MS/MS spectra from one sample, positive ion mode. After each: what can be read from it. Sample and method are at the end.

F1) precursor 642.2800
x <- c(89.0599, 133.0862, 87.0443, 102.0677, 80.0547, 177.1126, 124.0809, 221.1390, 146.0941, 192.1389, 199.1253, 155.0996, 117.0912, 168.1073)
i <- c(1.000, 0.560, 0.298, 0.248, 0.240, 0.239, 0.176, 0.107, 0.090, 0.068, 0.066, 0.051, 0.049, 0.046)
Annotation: Fragments with one fitting formula: 133.0862 C6H13O3+, 89.0599 C4H9O2+, 87.0443 C4H7O2+. No formula scored well. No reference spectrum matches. Retention 7.8 min.

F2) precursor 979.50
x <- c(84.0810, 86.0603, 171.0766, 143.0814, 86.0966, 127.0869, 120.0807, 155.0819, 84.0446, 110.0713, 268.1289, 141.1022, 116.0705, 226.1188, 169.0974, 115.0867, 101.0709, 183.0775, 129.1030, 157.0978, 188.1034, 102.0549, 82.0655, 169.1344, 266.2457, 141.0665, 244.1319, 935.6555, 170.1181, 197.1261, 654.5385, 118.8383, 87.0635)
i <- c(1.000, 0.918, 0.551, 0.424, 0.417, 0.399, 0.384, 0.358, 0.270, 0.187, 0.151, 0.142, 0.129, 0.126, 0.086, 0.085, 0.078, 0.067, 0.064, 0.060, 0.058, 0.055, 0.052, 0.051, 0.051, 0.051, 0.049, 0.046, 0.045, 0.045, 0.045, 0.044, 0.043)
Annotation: Fragments with one fitting formula: 171.0766 C7H11N2O3+, 155.0819 C7H11N2O2+, 143.0814 C6H11N2O2+, 127.0869 C6H11N2O+, 120.0807 C8H10N+, 86.0966 C5H12N+, 86.0603 C4H8NO+, 84.0810 C5H10N+. No formula scored well. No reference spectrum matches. Retention 7.8 min.

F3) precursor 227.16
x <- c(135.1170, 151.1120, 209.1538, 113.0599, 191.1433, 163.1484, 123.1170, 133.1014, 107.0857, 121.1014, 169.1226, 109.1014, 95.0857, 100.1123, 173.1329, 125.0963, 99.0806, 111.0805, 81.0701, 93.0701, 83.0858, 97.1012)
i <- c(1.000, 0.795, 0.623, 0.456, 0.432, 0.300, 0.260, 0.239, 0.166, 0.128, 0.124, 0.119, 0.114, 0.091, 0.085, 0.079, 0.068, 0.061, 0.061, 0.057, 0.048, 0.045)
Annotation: No formula scored well. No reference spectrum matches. Retention 7.8 min.

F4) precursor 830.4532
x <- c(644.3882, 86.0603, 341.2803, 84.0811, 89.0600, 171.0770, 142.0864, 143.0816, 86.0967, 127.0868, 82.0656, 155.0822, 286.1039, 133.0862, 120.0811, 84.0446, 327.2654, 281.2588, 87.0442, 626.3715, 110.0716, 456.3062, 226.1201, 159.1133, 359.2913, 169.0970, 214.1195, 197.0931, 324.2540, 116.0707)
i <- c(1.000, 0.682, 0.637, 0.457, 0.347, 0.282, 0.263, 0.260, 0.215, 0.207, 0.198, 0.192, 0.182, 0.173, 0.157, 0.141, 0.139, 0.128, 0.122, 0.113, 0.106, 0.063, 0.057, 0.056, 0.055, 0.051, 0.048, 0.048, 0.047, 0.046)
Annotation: Fragments with one fitting formula: 171.0770 C7H11N2O3+, 143.0816 C6H11N2O2+, 142.0864 C7H12NO2+, 127.0868 C6H11N2O+, 89.0600 C4H9O2+, 86.0967 C5H12N+, 86.0603 C4H8NO+, 84.0811 C5H10N+. No formula scored well. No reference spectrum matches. Retention 7.9 min.

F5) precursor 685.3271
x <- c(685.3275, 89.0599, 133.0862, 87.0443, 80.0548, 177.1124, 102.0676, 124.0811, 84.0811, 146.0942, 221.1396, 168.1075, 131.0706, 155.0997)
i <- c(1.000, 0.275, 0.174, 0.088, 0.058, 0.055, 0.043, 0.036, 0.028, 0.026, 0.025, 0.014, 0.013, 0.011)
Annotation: Fragments with one fitting formula: 133.0862 C6H13O3+, 89.0599 C4H9O2+, 87.0443 C4H7O2+, 84.0811 C5H10N+. No formula scored well. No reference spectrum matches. Retention 8.0 min.

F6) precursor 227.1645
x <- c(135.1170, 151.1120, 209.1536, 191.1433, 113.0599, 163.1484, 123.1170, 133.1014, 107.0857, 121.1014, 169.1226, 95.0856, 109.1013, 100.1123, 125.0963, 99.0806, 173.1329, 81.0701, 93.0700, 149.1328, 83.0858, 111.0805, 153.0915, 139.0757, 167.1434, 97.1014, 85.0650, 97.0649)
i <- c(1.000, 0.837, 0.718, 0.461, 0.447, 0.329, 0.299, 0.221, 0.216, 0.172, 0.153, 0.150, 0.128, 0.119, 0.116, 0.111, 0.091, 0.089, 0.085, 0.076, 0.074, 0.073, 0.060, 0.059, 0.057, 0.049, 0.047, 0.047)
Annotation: Fragments with one fitting formula: 169.1226 C10H17O2+, 163.1484 C12H19+, 151.1120 C10H15O+, 135.1170 C10H15+, 123.1170 C9H15+, 121.1014 C9H13+, 113.0599 C6H9O2+, 107.0857 C8H11+. No formula scored well. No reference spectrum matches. Retention 8.0 min.

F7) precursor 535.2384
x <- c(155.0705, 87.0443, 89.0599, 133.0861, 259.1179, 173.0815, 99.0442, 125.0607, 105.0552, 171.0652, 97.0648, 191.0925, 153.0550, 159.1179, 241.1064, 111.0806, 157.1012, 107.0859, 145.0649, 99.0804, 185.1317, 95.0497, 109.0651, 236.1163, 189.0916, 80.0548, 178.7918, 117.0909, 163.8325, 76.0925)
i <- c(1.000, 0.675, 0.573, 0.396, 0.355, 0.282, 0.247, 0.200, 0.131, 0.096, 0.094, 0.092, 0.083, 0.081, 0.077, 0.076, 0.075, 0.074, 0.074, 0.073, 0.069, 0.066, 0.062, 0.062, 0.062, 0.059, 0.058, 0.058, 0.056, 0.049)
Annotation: Fragments with one fitting formula: 155.0705 C8H11O3+, 153.0550 C8H9O3+, 133.0861 C6H13O3+, 105.0552 C4H9O3+, 99.0442 C5H7O2+, 97.0648 C6H9O+, 89.0599 C4H9O2+, 87.0443 C4H7O2+. No formula scored well. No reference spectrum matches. Retention 8.1 min.

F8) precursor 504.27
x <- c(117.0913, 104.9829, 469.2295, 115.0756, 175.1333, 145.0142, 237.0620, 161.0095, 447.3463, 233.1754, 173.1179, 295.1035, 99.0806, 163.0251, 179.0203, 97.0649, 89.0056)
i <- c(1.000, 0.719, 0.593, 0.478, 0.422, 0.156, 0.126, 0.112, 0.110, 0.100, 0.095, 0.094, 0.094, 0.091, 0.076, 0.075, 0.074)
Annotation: Fragments with one fitting formula: 173.1179 C9H17O3+, 117.0913 C6H13O2+, 115.0756 C6H11O2+, 99.0806 C6H11O+, 97.0649 C6H9O+. No formula scored well. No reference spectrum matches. Retention 8.2 min.

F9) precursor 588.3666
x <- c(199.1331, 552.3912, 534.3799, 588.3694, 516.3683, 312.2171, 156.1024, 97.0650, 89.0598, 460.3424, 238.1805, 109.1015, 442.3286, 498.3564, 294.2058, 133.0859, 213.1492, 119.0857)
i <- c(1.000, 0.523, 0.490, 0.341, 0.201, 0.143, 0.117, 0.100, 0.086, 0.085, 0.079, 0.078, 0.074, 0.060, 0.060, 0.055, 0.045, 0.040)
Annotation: Fragments with one fitting formula: 156.1024 C8H14NO2+, 133.0859 C6H13O3+, 109.1015 C8H13+, 97.0650 C6H9O+, 89.0598 C4H9O2+. No formula scored well. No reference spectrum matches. Retention 8.2 min.

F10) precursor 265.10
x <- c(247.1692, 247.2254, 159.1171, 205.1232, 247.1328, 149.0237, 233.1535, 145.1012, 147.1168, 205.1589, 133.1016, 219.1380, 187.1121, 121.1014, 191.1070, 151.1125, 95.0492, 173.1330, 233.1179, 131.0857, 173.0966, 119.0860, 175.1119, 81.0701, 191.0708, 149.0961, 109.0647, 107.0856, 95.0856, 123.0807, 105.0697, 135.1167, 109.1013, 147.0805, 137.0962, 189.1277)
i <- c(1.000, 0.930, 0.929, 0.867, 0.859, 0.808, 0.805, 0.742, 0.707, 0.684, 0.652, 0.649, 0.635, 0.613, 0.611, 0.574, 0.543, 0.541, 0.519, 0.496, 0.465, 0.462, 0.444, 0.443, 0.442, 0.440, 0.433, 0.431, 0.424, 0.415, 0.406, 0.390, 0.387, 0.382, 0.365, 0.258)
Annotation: Fragments with one fitting formula: 173.1330 C13H17+, 159.1171 C12H15+, 151.1125 C10H15O+, 147.1168 C11H15+, 145.1012 C11H13+, 133.1016 C10H13+, 121.1014 C9H13+, 95.0492 C6H7O+. No formula scored well. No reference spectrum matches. Retention 8.3 min.

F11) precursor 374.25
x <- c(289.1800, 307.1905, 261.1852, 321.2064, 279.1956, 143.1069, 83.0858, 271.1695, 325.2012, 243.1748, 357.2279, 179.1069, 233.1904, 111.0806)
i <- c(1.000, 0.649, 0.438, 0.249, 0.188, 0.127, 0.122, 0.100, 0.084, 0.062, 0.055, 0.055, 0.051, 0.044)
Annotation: Fragments with one fitting formula: 143.1069 C8H15O2+, 83.0858 C6H11+. No formula scored well. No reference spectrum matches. Retention 9.2 min.

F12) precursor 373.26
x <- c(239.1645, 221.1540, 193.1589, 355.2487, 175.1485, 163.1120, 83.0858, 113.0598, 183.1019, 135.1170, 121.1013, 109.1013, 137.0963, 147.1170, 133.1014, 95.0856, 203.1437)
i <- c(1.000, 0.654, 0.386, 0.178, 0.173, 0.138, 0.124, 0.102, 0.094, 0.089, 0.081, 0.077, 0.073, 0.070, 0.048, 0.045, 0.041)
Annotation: Fragments with one fitting formula: 163.1120 C11H15O+, 147.1170 C11H15+, 137.0963 C9H13O+, 135.1170 C10H15+, 121.1013 C9H13+, 113.0598 C6H9O2+, 109.1013 C8H13+, 83.0858 C6H11+. No formula scored well. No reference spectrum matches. Retention 9.3 min.

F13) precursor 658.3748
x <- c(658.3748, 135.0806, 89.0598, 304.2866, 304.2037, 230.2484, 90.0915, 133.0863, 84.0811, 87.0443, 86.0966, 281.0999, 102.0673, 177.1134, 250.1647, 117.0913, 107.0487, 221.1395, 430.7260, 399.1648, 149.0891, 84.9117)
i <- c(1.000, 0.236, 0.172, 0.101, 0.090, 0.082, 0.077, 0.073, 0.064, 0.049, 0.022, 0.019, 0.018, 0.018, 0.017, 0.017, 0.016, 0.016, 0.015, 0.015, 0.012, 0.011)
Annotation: Fragments with one fitting formula: 135.0806 C9H11O+, 133.0863 C6H13O3+, 117.0913 C6H13O2+, 90.0915 C4H12NO+, 89.0598 C4H9O2+, 87.0443 C4H7O2+, 86.0966 C5H12N+, 84.0811 C5H10N+. No formula scored well. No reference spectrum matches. Retention 9.3 min.

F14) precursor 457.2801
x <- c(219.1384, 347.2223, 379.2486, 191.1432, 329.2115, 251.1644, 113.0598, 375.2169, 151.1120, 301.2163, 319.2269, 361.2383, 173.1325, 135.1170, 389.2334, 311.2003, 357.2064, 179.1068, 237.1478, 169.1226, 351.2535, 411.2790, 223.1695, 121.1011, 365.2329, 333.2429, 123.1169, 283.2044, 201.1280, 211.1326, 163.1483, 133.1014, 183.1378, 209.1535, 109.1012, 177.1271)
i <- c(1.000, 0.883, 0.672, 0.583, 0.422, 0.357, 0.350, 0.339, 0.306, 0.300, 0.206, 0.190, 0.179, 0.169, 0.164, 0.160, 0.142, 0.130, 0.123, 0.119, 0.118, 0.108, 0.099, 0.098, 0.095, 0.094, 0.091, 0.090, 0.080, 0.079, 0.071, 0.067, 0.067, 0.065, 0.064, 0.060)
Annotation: Fragments with one fitting formula: 173.1325 C13H17+, 169.1226 C10H17O2+, 163.1483 C12H19+, 151.1120 C10H15O+, 135.1170 C10H15+, 123.1169 C9H15+, 121.1011 C9H13+, 113.0598 C6H9O2+. No formula scored well. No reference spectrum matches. Retention 9.5 min.

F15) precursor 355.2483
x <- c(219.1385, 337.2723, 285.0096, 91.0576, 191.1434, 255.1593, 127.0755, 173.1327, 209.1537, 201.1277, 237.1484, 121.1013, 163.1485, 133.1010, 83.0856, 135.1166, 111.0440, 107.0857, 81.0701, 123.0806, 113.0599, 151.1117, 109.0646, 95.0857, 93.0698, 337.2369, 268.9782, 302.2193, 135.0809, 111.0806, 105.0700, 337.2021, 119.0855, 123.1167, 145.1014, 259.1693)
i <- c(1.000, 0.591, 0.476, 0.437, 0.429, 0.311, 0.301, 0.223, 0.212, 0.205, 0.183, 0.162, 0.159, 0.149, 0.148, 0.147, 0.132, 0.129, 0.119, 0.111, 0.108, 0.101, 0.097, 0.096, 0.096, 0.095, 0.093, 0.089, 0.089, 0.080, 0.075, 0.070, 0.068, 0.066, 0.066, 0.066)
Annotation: Fragments with one fitting formula: 163.1485 C12H19+, 135.1166 C10H15+, 133.1010 C10H13+, 127.0755 C7H11O2+, 121.1013 C9H13+, 111.0440 C6H7O2+, 107.0857 C8H11+, 83.0856 C6H11+. No formula scored well. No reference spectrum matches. Retention 9.6 min.

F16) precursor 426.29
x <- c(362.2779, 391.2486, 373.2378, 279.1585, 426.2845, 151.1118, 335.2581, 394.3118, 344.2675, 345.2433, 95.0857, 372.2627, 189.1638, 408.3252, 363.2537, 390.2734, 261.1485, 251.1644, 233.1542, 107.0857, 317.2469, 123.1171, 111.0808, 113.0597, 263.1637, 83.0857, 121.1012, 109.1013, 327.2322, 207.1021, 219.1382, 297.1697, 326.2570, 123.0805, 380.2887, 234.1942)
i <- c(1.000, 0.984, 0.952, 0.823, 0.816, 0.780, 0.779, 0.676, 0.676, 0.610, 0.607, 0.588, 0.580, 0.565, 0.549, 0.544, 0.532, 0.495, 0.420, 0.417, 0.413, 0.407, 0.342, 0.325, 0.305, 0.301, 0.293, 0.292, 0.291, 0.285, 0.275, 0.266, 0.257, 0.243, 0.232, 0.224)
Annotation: Fragments with one fitting formula: 151.1118 C10H15O+, 123.1171 C9H15+, 121.1012 C9H13+, 113.0597 C6H9O2+, 111.0808 C7H11O+, 107.0857 C8H11+, 95.0857 C7H11+, 83.0857 C6H11+. No formula scored well. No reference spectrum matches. Retention 9.7 min.

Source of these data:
Source given for the study: environmental samples
Acquired on: Q Exactive
Study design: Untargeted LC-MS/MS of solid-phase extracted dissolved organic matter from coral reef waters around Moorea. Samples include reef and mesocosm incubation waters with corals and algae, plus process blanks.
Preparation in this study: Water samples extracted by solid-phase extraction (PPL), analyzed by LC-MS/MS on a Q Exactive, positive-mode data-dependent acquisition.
Extract: solid-phase extraction (PPL)
Setting: coral reef, Moorea
Material: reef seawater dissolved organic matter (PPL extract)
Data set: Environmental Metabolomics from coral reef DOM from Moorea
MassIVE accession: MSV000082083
